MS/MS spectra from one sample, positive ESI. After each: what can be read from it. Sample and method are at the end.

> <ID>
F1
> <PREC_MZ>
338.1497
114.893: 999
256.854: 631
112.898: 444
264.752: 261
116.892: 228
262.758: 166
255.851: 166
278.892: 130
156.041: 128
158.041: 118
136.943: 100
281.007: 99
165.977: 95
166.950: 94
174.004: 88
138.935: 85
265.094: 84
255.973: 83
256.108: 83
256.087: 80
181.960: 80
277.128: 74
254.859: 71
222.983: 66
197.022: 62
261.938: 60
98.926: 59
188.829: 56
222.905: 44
Ion formula C19H20N3O3+; adduct and structure open. A better scan would help confirm this. Much of the strong signal is not assigned to this ion. RT 0.4 min.

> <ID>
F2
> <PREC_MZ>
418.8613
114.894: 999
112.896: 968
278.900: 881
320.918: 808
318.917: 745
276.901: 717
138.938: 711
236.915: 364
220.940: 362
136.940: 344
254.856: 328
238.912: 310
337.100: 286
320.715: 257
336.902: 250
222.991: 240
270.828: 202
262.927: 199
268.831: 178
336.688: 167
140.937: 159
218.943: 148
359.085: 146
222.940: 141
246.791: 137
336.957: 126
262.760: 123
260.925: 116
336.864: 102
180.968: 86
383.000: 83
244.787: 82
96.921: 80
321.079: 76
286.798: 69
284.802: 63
Likely inorganic or metal-containing ion. RT 0.4 min.

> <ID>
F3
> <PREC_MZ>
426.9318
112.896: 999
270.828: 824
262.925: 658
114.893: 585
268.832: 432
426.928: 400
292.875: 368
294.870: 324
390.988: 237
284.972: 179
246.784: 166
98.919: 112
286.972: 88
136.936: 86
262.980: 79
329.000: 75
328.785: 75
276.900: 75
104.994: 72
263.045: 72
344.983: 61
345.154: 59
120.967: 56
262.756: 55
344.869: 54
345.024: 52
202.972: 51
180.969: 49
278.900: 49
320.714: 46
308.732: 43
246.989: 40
Likely inorganic or metal-containing ion. RT 0.4 min.

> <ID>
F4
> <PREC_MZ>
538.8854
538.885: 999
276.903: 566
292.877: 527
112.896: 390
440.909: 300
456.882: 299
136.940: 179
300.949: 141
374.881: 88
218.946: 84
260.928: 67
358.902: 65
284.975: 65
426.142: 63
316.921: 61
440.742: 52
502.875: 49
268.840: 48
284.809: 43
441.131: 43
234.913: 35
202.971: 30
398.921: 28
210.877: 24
Likely inorganic or metal-containing ion. RT 0.4 min.

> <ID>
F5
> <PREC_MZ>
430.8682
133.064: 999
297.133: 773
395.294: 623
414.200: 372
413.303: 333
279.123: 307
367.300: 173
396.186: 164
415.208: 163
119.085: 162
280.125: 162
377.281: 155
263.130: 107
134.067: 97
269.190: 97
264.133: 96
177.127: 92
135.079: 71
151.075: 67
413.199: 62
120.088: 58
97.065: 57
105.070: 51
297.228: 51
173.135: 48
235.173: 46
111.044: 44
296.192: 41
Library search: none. No confident formula. Low-mass fragments fit 119.085 C9H11+, 105.070 C8H9+. RT 0.7 min.

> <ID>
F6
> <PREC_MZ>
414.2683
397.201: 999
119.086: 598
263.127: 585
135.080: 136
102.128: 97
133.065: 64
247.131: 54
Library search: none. No confident formula. Low-mass fragments fit 119.086 C9H11+, 102.128 C6H16N+. RT 1.0 min.

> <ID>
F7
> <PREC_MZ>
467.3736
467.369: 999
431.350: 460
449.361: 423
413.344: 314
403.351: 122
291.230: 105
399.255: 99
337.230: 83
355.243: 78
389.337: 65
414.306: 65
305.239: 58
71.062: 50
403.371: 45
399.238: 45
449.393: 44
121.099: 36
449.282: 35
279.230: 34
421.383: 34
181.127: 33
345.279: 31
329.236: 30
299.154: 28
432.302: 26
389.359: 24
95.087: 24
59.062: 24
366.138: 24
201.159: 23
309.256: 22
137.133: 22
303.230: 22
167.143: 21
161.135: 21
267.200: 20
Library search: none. Formula candidates: C28H51O5+ 0.89. The first would be C28H50O5 as [M+H]+. If C28H51O5+: main product ions: 449.361 C28H49O4+, 431.350 C28H47O3+, 413.344 C28H45O2+, 291.230 C19H31O2+, 279.230 C18H31O2+, 167.143 C11H19O+, 137.133 C10H17+. Precursor loses 3 H2O to 413.344. RT 1.2 min.

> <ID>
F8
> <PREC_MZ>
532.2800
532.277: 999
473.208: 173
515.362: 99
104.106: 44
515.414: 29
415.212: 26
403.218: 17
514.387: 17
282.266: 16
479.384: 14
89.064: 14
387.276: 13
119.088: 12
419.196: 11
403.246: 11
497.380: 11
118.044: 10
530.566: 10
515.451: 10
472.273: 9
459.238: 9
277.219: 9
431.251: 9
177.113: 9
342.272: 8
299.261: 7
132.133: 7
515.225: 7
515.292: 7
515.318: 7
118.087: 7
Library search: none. No confident formula. Precursor loses C3H9N to 473.208. Low-mass fragments fit 104.106 C5H14NO+. Possible markers: 104.106 (choline). RT 1.2 min.

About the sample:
Run type: pooled QC
Method: reversed-phase LC-MS QTOF positive mode
Study: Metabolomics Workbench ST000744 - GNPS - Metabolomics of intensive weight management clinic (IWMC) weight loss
